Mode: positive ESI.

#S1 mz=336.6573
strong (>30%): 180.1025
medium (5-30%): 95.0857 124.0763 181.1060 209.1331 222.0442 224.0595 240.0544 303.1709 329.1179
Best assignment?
Small ions: 124.0763 C7H10NO+, 95.0857 C7H11+. Formula: undetermined. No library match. RT = 4.5 min

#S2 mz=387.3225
strong (>30%): 115.0870 [C5H11N2O+]
medium (5-30%): 70.0655 [C4H8N+] 116.0710 [C5H10NO2+] 116.0903 132.0662 [C5H10NO3+] 325.2533 351.3012 [C21H39N2O2+ (loss of 2 H2O)] 353.2483 369.3120 [C21H41N2O3+ (loss of H2O)] 371.2590
Best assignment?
[M+H]+ of C21H42N2O4; a weak lead is 3-hydroxyhexadecanoyl ornithine, CCCCCCCCCCCCCC(O)CC(=O)NC(CCCN)C(=O)O or something close to it. Likely class: Carboxylic acids and derivatives. Estimated probability 0.54. RT = 4.7 min.
Candidates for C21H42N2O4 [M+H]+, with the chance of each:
  3-hydroxyhexadecanoyl ornithine, CCCCCCCCCCCCCC(O)CC(=O)NC(CCCN)C(=O)O, p=0.54
  none of these, p=0.46

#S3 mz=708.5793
strong (>30%): 60.0449 [C2H6NO+] 318.3009 [C18H40NO3+]
medium (5-30%): 282.2796 [C18H36NO+] 300.2903 [C18H38NO2+]
weak (<5%): 270.2794 319.3042
Identity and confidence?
Tentative composition C42H78NO7+. Estimated probability 0.62. RT = 4.9 min.
Candidates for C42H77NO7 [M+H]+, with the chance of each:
  CCCCCCCCCCCCCCC(O)C(O)C(CO)NC(=O)CCC(C)C1CCC2C3C(O)CC4CC(O)CCC4(C)C3CC(O)C12C (in silico), p=0.11
  CCCCCCCCCCCCCCC(O)C(O)C(CO)NC(=O)CCC(C)C1CCC2C3C(O)C(O)C4CC(O)CCC4(C)C3CCC12C (in silico), p=0.05
  none of these, p=0.84

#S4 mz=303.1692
strong (>30%): 180.1025 [C10H14NO2+]
medium (5-30%): 81.0702 [C6H9+] 95.0857 [C7H11+] 109.1016 [C8H13+] 124.0762 [C7H10NO+] 165.1643 181.1058 189.1646 [C14H21+]
weak (<5%): 223.1172 241.1277
Which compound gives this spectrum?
Tentative composition C17H23N2O3+. Estimated probability 0.53. RT = 4.5 min

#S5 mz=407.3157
strong (>30%): 69.0703 [C5H9+] 83.0858 [C6H11+] 155.0108 237.2218 [C16H29O+]
medium (5-30%): 57.0704 [C4H9+] 71.0859 [C5H11+] 81.0702 [C6H9+] 95.0858 [C7H11+] 97.1014 [C7H13+] 355.2637 [C24H35O2+ (loss of CH8O2)]
Best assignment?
Tentative composition C25H43O4+. This ion alone may not settle the call. Estimated probability 0.54. RT = 5.3 min

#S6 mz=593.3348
strong (>30%): 180.1025 [C10H14NO2+] 303.1709 [C17H23N2O3+] 310.3111
medium (5-30%): 57.0704 [C4H9+] 59.0497 [C3H7O+] 124.0763 [C7H10NO+] 181.1058 309.3270 311.3143 327.3376
Annotation?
Likely formula C33H44N4O6 ([M+H]+, ion C33H45N4O6+). Likely class: Tetrapyrroles and derivatives. Estimated probability 0.89. RT = 5.9 min.
Candidates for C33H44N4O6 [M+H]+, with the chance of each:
  Urobilinogen, CCC1=C(C)C(Cc2[nH]c(Cc3[nH]c(CC4NC(=O)C(C)=C4CC)c(C)c3CCC(=O)O)c(CCC(=O)O)c2C)NC1=O, p=0.47
  CCC1=C(C)C(Cc2[nH]c(Cc3[nH]c(C=C4NC(=O)C(C)C4CC)c(C)c3CCC(=O)O)c(CCC(=O)O)c2C)NC1=O, p=0.04
  CCC1=C(C)C(Cc2[nH]c(Cc3[nH]c(CC4NC(=O)C(CC)=C4C)c(C)c3CCC(=O)O)c(CCC(=O)O)c2C)NC1=O, p=0.04
  C=CC1=C(O)NC(Cc2[nH]c(Cc3[nH]c(C=C4NC(=O)C(C)C4CC)c(C)c3CCC(=O)O)c(CCC(=O)O)c2C)C1C, p=0.03
  none of these, p=0.42

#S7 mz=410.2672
strong (>30%): 155.0108 [C3H8O5P+]
medium (5-30%): 57.0704 [C4H9+] 71.0859 [C5H11+] 81.0701 [C6H9+] 83.0858 [C6H11+] 85.1014 [C6H13+] 86.0966 95.0857 [C7H11+] 98.9844 [H4O4P+] 132.1025
Best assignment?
Likely formula C19H37O6P ([M+NH4]+, ion C19H41NO6P+). Likely class: Glycerophospholipids. Estimated probability 0.88. RT = 5.8 min.
Candidates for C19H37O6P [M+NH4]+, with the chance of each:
  CPA(16:0/0:0), CCCCCCCCCCCCCCCC(=O)OCC1COP(=O)(O)O1, p=0.56
  none of these, p=0.44

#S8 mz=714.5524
strong (>30%): 262.2534 [C18H32N+] 264.2691 [C18H34N+]
medium (5-30%): 59.0497 [C3H7O+] 95.0857 [C7H11+] 165.0915 [C10H13O2+] 250.2535 [C17H32N+] 252.2690 [C17H34N+] 263.2568 265.2726 516.4796 [C34H62NO2+]
Annotation?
Probably HexCer 34:2;O3, C40H75NO9, as [M+H]+. Estimated probability 0.74. RT = 6.2 min

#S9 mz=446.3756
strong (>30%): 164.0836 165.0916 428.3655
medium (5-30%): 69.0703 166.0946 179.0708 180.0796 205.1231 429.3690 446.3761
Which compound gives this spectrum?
Neutral losses: H2O to 428.3655. Small ions: 69.0703 C5H9+. Tentative formulas, best first: C27H48N3O2+ (71% of fragment height); C25H53NO3P+ (81% of fragment height). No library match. RT = 6.2 min

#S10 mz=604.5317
strong (>30%): 60.0449 [C2H6NO+] 264.2691 [C18H34N+] 282.2797 [C18H36NO+] 300.2903 [C18H38NO2+]
medium (5-30%): 67.0547 [C5H7+] 81.0702 [C6H9+] 91.0544 [C7H7+] 93.0701 [C7H9+] 95.0857 [C7H11+] 586.5210 [C38H68NO3+ (loss of H2O)]
Identity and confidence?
A weak lead: Cer 38:4;O3, C38H69NO4, [M+H]+. Estimated probability 0.59. RT = 6.5 min

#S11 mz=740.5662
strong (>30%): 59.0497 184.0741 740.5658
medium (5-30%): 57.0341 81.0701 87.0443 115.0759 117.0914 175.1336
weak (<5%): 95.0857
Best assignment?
Small ions: 117.0914 C6H13O2+, 115.0759 C6H11O2+, 95.0857 C7H11+, 87.0443 C4H7O2+, 81.0701 C6H9+, 59.0497 C3H7O+, 57.0341 C3H5O+. Tentative formulas, best first: C40H79NNaO9+ (100% of fragment height). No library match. RT = 6.4 min

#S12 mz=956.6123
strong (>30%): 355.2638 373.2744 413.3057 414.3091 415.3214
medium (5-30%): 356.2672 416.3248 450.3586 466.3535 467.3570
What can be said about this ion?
Formula: undetermined. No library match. RT = 4.2 min

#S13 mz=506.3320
strong (>30%): 95.0857 [C7H11+] 121.1016 [C9H13+] 126.0225 [C2H8NO3S+] 148.0044 201.1647 [C15H21+] 215.1799 [C16H23+] 506.3324 [precursor]
medium (5-30%): 109.1016 [C8H13+] 161.1328 [C12H17+] 488.2820
What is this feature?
The ion is C29H48NO4S+. Likely class: Steroids and steroid derivatives. A better scan would help confirm this. Estimated probability 0.94. RT = 4.5 min

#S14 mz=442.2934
strong (>30%): 165.0914 [C10H13O2+] 169.0264 [C4H10O5P+] 313.2742 [C19H37O3+]
medium (5-30%): 57.0704 [C4H9+] 71.0859 [C5H11+] 81.0701 [C6H9+] 95.0857 [C7H11+] 109.1015 [C8H13+] 113.0001 [CH6O4P+] 149.0965 [C10H13O+]
Best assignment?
[M+NH4]+ of C20H41O7P; a weak lead is CCCCCCCCCCCCCCCC(=O)OCC(O)COP(=O)(O)OC or something close to it. Estimated probability 0.69. RT = 5.5 min.
Candidates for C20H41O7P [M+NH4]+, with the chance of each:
  CCCCCCCCCCCCCCCC(=O)OCC(O)COP(=O)(O)OC, p=0.69
  none of these, p=0.31

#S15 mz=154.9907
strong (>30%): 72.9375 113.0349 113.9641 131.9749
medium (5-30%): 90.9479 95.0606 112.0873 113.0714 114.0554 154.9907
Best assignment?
Likely iron adduct ion: FeC4H7N2O+. Estimated probability 0.87. RT = 5.3 min

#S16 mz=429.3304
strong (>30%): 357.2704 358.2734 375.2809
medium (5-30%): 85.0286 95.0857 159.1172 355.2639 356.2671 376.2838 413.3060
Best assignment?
Small ions: 159.1172 C12H15+, 95.0857 C7H11+, 85.0286 C4H5O2+. Formula: undetermined. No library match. RT = 4.3 min

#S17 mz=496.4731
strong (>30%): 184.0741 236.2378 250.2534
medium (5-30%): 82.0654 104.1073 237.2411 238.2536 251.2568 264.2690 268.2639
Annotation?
Small ions: 104.1073 C5H14NO+, 82.0654 C5H8N+. Formula: undetermined. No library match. RT = 6.6 min

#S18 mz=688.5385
strong (>30%): 236.2379 [C16H30N+] 264.2692 [C18H34N+]
medium (5-30%): 95.0857 [C7H11+] 224.2378 [C15H30N+] 237.2412 252.2692 [C17H34N+] 265.2726 490.4627 [C32H60NO2+] 491.4663 508.4748 [C32H62NO3+]
Identity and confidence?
Probably HexCer 32:1;O3, C38H73NO9, as [M+H]+. Estimated probability 0.73. RT = 6.1 min

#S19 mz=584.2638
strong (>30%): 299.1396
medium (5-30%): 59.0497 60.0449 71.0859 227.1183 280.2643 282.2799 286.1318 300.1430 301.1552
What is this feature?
Small ions: 71.0859 C5H11+, 60.0449 C2H6NO+, 59.0497 C3H7O+. Formula: undetermined. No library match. RT = 6.1 min

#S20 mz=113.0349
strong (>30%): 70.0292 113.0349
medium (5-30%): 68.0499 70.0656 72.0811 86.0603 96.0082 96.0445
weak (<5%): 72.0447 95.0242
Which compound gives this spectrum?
[M+H]+ of C4H4N2O2; best candidate, uncertain: Uracil, O=c1cc[nH]c(=O)[nH]1. RT = 5.4 min

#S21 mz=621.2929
strong (>30%): 299.1397 [C17H19N2O3+] 301.1553 [C17H21N2O3+]
medium (5-30%): 57.0704 [C4H9+] 59.0497 [C3H7O+] 71.0859 [C5H11+] 288.1474 [C16H20N2O3+•] 300.1432 302.1587 588.2945
weak (<5%): 273.1605 [C16H21N2O2+]
Which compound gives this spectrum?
Tentative composition C33H41N4O8+. Likely class: Tetrapyrroles and derivatives. Estimated probability 0.69. RT = 6.0 min

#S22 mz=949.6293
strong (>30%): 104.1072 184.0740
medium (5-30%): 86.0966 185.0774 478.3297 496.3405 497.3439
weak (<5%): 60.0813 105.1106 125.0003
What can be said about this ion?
Small ions: 104.1072 C5H14NO+, 86.0966 C5H12N+. Formula: undetermined. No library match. RT = 5.1 min

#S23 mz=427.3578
strong (>30%): 85.0287 [C4H5O2+] 165.0915 [C10H13O2+]
medium (5-30%): 69.0703 [C5H9+] 81.0702 [C6H9+] 83.0858 [C6H11+] 149.0966 [C10H13O+] 166.0947 191.1074 [C12H15O2+] 205.1231 [C13H17O2+] 427.3598 [precursor]
Which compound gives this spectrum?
Likely formula C29H46O2 ([M+H]+, ion C29H47O2+). Likely class: Prenol lipids. Estimated probability 0.82. RT = 6.0 min.
Candidates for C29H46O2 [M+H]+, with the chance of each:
  CC(C)=CCCC(C)=CCCC(C)CCCC1(C)CCc2c(C)c(O)c(C)c(C)c2O1, p=0.49
  none of these, p=0.51

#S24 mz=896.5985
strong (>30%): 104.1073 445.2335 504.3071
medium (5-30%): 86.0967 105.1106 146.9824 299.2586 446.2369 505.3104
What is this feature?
Small ions: 104.1073 C5H14NO+, 86.0967 C5H12N+. Formula: undetermined. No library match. RT = 5.0 min

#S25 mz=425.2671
strong (>30%): 85.0286 [C4H5O2+] 113.0001 [CH6O4P+] 169.0264 [C4H10O5P+] 313.2742 [C19H37O3+]
medium (5-30%): 57.0704 [C4H9+] 60.0813 71.0859 [C5H11+] 81.0701 [C6H9+] 95.0857 [C7H11+] 165.0915 [C10H13O2+]
Best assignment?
Tentative composition C20H42O7P+. Estimated probability 0.67. RT = 5.6 min.
Candidates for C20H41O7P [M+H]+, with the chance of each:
  CCCCCCCCCCCCCCCC(=O)OCC(O)COP(=O)(O)OC, p=0.47
  none of these, p=0.53

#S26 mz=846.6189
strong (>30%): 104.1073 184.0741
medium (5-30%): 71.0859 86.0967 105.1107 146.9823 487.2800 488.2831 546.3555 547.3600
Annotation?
Small ions: 104.1073 C5H14NO+, 86.0967 C5H12N+, 71.0859 C5H11+. Formula: undetermined. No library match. RT = 5.4 min

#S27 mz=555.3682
strong (>30%): 89.0599 197.0818 [C10H13O4+]
medium (5-30%): 57.0704 [C4H9+] 59.0497 [C3H7O+] 71.0859 [C5H11+] 81.0701 [C6H9+] 95.0857 [C7H11+] 109.1016 [C8H13+] 133.0866 198.0852
What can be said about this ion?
Tentative composition C34H51O6+. This ion alone may not settle the call. Estimated probability 0.71. RT = 5.8 min

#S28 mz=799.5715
strong (>30%): 355.2639 [C24H35O2+] 373.2744 [C24H37O3+]
medium (5-30%): 159.1171 [C12H15+] 213.1645 [C16H21+] 245.1541 [C16H21O2+] 337.2532 [C24H33O+] 356.2672 374.2777
weak (<5%): 145.1017 [C11H13+] 319.2426 [C24H31+]
Annotation?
Tentative composition C48H79O9+. This ion alone may not settle the call. Estimated probability 0.89. RT = 4.3 min

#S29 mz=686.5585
strong (>30%): 250.2534 [C17H32N+]
medium (5-30%): 59.0497 [C3H7O+] 238.2534 [C16H32N+] 251.2568 264.2689 [C18H34N+] 268.2640 [C17H34NO+] 506.4958 [C33H64NO2+]
weak (<5%): 82.0654 265.2725 488.4826
What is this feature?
A weak lead: HexCer 33:1;O2, C39H75NO8, [M+H]+. Estimated probability 0.54. RT = 6.4 min

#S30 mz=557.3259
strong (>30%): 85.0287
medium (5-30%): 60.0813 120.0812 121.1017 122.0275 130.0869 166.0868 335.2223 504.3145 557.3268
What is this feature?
Small ions: 130.0869 C6H12NO2+, 121.1017 C9H13+, 120.0812 C8H10N+, 85.0287 C4H5O2+, 60.0813 C3H10N+. Tentative formulas, best first: C28H49N2O7S+ (100% of fragment height). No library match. RT = 4.6 min

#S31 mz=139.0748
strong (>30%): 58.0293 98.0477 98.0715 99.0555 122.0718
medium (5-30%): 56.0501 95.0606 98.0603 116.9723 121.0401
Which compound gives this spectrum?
Small ions: 122.0718 C6H8N3+, 99.0555 C4H7N2O+, 98.0715 C4H8N3+, 98.0603 C5H8NO+, 95.0606 C5H7N2+. Formula: undetermined. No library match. RT = 5.9 min

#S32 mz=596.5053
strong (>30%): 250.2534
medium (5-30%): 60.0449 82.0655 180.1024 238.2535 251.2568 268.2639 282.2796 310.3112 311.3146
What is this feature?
Small ions: 82.0655 C5H8N+, 60.0449 C2H6NO+. Formula: undetermined. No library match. RT = 6.4 min

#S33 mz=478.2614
strong (>30%): 126.0225 [C2H8NO3S+] 149.0965 [C10H13O+] 353.2479 [C24H33O2+]
medium (5-30%): 72.0812 [C4H10N+] 81.0702 [C6H9+] 95.0857 [C7H11+] 159.1172 [C12H15+] 166.0867 [C9H12NO2+] 189.1282 [C13H17O+] 335.2376 [C24H31O+]
Annotation?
Tentative composition C26H40NO5S+. Likely class: Steroids and steroid derivatives. Estimated probability 0.76. RT = 4.1 min

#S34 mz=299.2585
strong (>30%): 57.0705 [C4H9+] 62.0606 69.0703 [C5H9+] 71.0859 [C5H11+] 81.0701 [C6H9+] 83.0858 [C6H11+] 95.0857 [C7H11+] 97.1014 [C7H13+] 109.1016 [C8H13+] 282.2796
Annotation?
Likely formula C18H34O3 ([M+H]+, ion C18H35O3+). Likely class: Fatty Acyls. Estimated probability 0.81. RT = 5.5 min.
Candidates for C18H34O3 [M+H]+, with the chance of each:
  9-Oxooctadecanoic acid, CCCCCCCCCC(=O)CCCCCCCC(=O)O, p=0.46
  10-Oxooctadecanoic acid, CCCCCCCCC(=O)CCCCCCCCC(=O)O, p=0.05
  FA 18:1+1O, CCCCCCCCC1OC1CCCCCCCC(=O)O, p=0.04
  none of these, p=0.45

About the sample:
Organism or sample type: Mus musculus
Mass spectrometer: Q-Exactive
Material: feces
Genotype: Apoe knockout
Title: ApoEKO IHC mousegut
Repository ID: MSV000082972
